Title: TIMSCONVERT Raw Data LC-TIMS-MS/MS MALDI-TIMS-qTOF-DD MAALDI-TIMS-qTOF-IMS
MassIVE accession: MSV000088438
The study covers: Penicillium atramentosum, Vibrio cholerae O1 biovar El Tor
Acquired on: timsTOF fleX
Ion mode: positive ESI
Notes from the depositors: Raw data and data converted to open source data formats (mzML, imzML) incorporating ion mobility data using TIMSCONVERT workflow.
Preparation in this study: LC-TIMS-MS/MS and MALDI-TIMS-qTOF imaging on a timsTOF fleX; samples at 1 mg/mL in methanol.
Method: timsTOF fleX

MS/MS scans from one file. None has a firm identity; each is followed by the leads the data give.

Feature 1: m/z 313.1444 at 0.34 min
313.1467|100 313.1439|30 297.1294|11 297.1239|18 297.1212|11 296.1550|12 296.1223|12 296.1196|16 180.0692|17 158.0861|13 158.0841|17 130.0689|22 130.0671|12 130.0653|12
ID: Tentative composition C20H17N4+.

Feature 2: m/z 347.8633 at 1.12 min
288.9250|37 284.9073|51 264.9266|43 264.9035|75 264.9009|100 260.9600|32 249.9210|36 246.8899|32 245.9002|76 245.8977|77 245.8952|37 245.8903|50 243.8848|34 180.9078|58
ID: Reads as inorganic or metal-containing ion. Confidence 0.65.

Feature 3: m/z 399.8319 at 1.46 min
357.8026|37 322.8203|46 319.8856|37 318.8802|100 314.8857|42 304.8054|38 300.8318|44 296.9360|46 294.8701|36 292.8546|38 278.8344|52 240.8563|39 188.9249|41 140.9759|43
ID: Reads as inorganic or metal-containing ion. Confidence 0.65.

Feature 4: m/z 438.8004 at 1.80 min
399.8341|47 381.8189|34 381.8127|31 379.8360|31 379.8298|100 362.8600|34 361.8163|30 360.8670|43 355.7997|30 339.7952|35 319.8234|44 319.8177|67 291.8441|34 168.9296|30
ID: Reads as inorganic or metal-containing ion. Confidence 0.65.

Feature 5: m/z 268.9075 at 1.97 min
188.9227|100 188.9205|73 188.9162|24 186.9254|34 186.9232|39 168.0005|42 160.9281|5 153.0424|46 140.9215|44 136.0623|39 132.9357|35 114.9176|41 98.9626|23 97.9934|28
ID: Reads as inorganic or metal-containing ion. Confidence 0.65.

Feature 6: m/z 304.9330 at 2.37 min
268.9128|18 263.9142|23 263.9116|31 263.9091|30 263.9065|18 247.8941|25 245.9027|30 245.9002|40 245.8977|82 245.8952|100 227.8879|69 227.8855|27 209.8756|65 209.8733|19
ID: Reads as inorganic or metal-containing ion. Confidence 0.65.

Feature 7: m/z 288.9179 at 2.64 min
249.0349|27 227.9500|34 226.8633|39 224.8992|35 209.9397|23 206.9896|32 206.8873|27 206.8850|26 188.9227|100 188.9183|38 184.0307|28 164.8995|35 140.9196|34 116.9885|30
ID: Reads as inorganic or metal-containing ion. Confidence 0.65.

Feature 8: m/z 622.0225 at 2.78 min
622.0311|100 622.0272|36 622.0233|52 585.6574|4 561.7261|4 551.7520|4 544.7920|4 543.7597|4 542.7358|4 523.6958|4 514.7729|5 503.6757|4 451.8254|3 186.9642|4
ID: Reads as inorganic or metal-containing ion. Confidence 0.65.

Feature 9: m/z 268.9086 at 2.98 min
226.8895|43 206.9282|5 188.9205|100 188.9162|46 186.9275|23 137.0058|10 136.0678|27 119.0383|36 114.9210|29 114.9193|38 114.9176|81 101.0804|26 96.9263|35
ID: Reads as inorganic or metal-containing ion. Confidence 0.65.

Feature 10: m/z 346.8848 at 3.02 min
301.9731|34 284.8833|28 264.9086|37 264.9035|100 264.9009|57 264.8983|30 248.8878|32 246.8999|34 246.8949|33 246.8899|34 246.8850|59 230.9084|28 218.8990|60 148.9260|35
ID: Reads as inorganic or metal-containing ion. Confidence 0.65.

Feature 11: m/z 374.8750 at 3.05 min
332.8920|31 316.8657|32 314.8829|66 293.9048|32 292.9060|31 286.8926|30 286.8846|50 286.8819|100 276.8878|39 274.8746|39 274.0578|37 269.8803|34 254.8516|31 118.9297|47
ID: Reads as inorganic or metal-containing ion. Confidence 0.65.

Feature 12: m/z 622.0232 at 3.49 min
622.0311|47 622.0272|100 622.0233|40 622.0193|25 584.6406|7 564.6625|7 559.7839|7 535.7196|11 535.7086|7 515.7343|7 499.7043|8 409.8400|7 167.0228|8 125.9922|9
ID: Reads as inorganic or metal-containing ion. Confidence 0.65.

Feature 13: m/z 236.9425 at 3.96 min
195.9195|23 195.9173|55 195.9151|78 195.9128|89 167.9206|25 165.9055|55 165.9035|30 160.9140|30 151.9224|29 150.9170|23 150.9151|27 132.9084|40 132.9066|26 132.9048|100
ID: Reads as inorganic or metal-containing ion. Confidence 0.80.

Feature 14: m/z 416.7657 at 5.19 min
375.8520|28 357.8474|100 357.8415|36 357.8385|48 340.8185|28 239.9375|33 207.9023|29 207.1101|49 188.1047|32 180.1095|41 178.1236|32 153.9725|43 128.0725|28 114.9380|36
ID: Reads as inorganic or metal-containing ion. Confidence 0.65.

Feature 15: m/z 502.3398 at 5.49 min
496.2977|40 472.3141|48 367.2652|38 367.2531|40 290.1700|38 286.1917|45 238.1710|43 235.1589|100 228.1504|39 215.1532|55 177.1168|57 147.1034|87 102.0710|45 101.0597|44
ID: Tentative composition C23H52NO8S+. This spectrum alone may not be enough to confirm it.

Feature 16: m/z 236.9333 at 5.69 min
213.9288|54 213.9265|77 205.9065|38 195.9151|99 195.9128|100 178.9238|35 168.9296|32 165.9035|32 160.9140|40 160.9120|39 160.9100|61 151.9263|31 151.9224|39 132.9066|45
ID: Reads as inorganic or metal-containing ion. Confidence 0.65.

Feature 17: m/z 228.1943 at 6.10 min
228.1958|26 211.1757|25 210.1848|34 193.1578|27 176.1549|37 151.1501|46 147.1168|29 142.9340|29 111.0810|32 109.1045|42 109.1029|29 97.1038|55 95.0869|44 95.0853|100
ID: Tentative composition C13H26NO2+. Some main peaks are unassigned, so the spectrum may be mixed.

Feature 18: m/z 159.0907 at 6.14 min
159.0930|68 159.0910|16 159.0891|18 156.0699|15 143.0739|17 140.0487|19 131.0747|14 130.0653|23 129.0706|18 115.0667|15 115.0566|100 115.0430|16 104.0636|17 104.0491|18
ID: Ion C10H11N2+, likely [M+H]+ of C10H10N2; structure open.

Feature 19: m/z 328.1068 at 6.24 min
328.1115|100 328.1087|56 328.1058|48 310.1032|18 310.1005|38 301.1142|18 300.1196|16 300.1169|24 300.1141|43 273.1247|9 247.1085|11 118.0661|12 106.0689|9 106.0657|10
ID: Tentative composition C20H14N3O2+.

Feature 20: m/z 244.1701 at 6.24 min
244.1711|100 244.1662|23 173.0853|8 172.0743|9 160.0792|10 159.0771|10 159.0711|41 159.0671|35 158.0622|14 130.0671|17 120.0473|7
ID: Tentative composition C16H22NO+.

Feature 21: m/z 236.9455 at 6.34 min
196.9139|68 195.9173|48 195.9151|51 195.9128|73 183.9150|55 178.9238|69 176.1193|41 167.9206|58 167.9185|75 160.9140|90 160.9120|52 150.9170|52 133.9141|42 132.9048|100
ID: Reads as inorganic or metal-containing ion. Confidence 0.65.

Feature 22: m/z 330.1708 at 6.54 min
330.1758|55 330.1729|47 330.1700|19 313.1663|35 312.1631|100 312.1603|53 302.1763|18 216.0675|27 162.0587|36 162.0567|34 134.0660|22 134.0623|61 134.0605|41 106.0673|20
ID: Tentative composition C19H24NO4+.

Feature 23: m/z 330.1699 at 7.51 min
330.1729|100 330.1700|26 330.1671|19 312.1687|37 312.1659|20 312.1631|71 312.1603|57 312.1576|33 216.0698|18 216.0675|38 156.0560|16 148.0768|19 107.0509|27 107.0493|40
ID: Tentative composition C19H24NO4+.

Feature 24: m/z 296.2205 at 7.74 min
205.1295|19 168.0804|17 167.0780|15 167.0739|6 167.0698|29 [C9H11O3+] 150.0641|13 149.0649|25 149.0610|10 [C9H9O2+] 121.0676|20 121.0658|20 [C8H9O+] 109.1012|19 [C8H13+] 108.9791|2 107.0493|100 [C7H7O+]
ID: Tentative composition C17H30NO3+. Confidence 0.55.

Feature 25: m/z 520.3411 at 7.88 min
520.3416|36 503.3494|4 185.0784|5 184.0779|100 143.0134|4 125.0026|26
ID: Tentative composition C26H51NO7P+. Confidence 0.74.

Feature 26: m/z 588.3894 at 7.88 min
365.2571|36 316.1882|44 298.8698|40 293.1955|44 [C14H29O6+] 177.1189|46 175.1141|52 134.0879|37 133.0907|49 133.0888|100 133.0870|74 124.0838|44 102.0694|48 102.0678|48 101.0597|83 [C5H9O2+]
ID: Tentative composition C34H54NO7+. Confidence 0.50.

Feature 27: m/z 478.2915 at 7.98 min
478.2984|61 [C23H45NO7P+ (precursor)] 478.2950|100 [C23H45NO7P+ (precursor)] 478.2881|23 [C23H45NO7P+ (precursor)] 460.2891|23 460.2755|16 338.2822|58 [C17H41NO3P+] 337.2715|31 [C21H37O3+] 307.2852|26 305.1531|19 [C14H26O5P+] 216.0675|19 [C12H10NO3+] 170.0941|23 [C5H17NO3P+] 111.1193|18 98.9878|23 97.1038|21
ID: Likely the lipid LPE 18:2 (C23H44NO7P, [M+H]+). Confidence 0.74.

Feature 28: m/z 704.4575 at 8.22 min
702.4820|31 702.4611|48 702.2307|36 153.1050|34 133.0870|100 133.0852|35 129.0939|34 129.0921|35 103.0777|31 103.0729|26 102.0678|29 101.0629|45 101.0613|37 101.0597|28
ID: Tentative composition C36H66NO12+.

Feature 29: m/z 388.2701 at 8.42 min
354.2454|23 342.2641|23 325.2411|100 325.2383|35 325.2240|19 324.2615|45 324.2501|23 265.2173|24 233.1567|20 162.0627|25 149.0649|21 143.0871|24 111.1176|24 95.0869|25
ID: Tentative composition C20H38NO6+. Some main peaks are unassigned, so the spectrum may be mixed.
